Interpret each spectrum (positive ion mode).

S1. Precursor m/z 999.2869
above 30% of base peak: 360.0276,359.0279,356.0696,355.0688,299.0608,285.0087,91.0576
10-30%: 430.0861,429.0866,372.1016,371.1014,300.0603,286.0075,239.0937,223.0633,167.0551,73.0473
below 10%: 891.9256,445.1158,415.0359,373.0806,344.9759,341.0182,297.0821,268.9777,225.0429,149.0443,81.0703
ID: Reads as siloxane background ion. Confidence 0.95. Retention time: 8.0 min.

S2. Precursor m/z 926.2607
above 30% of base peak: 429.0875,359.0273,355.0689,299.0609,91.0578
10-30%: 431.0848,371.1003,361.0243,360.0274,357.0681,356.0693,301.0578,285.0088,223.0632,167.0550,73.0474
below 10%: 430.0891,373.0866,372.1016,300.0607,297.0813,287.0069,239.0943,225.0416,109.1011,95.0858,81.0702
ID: Reads as siloxane background ion. Confidence 0.95. Retention time: 8.2 min.

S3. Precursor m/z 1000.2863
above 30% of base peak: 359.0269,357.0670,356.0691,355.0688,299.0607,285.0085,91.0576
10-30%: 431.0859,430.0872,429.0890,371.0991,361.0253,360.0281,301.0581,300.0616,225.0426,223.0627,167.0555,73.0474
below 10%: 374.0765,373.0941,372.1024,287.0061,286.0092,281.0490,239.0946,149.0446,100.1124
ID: Reads as siloxane background ion. Confidence 0.95. Retention time: 8.1 min.

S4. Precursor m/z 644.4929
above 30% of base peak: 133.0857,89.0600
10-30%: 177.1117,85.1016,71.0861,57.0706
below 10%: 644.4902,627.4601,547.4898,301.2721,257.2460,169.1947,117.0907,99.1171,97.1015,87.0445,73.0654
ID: Peaks explained: 133.0857 C6H13O3+, 89.0600 C4H9O2+. [M+NH4]+ of C32H66O11; a weak lead is CCCCCCCCCCCCOCCOCCOCCOCCOCCOCCOCCOCCOCCOCCO or something close to it. Likely class: Organooxygen compounds. Confidence 0.53. Retention time: 8.3 min.
Chance of each structure for C32H66O11 [M+NH4]+: 0.53 CCCCCCCCCCCCOCCOCCOCCOCCOCCOCCOCCOCCOCCOCCO; 0.47 other

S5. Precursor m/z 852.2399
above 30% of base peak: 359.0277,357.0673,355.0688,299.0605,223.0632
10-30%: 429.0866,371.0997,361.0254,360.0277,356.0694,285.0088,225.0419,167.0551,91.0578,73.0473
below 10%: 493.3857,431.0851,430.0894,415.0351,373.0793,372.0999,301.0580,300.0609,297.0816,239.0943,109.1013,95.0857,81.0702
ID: Reads as siloxane background ion. Confidence 0.95. Retention time: 8.2 min.

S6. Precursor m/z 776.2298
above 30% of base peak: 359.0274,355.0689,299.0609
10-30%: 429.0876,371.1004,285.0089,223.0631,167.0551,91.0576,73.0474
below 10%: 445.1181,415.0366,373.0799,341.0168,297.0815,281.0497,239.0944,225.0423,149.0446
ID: Reads as siloxane background ion. Confidence 0.95. Retention time: 7.9 min.

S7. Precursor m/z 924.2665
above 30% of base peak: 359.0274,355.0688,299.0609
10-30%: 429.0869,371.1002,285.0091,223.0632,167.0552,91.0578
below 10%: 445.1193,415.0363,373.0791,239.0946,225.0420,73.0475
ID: Reads as siloxane background ion. Confidence 0.95. Retention time: 8.0 min.

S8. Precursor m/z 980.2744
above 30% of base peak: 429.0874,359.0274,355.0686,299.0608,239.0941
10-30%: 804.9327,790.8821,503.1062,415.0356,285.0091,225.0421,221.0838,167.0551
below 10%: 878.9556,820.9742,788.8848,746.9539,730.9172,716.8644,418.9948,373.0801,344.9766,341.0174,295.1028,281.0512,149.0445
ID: Reads as siloxane background ion. Confidence 0.95. Retention time: 8.3 min.

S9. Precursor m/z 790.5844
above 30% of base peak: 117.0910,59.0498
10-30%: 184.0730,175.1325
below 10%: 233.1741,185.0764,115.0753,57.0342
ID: Peaks explained: 233.1741 C12H25O4+, 175.1325 C9H19O3+, 117.0910 C6H13O2+, 115.0753 C6H11O2+, 59.0498 C3H7O+, 57.0342 C3H5O+. [M+NH4]+ of C39H80O14, probably CC(O)COC(C)COC(C)COC(C)COC(C)COC(C)COC(C)COC(C)COC(C)COC(C)COC(C)COC(C)COC(C)CO. Likely class: Organooxygen compounds. Confidence 0.79. Retention time: 8.4 min.
Chance of each structure for C39H80O14 [M+NH4]+: 0.79 CC(O)COC(C)COC(C)COC(C)COC(C)COC(C)COC(C)COC(C)COC(C)COC(C)COC(C)COC(C)COC(C)CO; 0.21 other

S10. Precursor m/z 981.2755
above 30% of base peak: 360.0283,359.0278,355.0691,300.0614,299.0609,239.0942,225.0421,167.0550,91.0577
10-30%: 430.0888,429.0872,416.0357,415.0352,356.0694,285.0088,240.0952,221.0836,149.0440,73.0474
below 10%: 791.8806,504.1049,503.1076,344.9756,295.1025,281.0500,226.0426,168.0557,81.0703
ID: Reads as siloxane background ion. Confidence 0.95. Retention time: 8.1 min.

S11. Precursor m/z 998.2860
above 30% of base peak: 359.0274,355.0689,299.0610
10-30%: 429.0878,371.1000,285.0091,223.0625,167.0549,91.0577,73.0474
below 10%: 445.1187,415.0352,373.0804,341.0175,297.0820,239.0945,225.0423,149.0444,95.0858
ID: Reads as siloxane background ion. Confidence 0.95. Retention time: 8.1 min.

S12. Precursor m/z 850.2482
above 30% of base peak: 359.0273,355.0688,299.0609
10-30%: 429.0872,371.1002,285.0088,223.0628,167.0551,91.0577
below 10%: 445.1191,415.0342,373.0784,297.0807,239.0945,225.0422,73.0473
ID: Reads as siloxane background ion. Confidence 0.95. Retention time: 8.2 min.

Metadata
Source: Microcystis aeruginosa
Mass spectrometer: Orbitrap Fusion
Strain: PCC7806
Material: cyanobacterial culture
Data set: Microcystis cobalamin chemotyping
Repository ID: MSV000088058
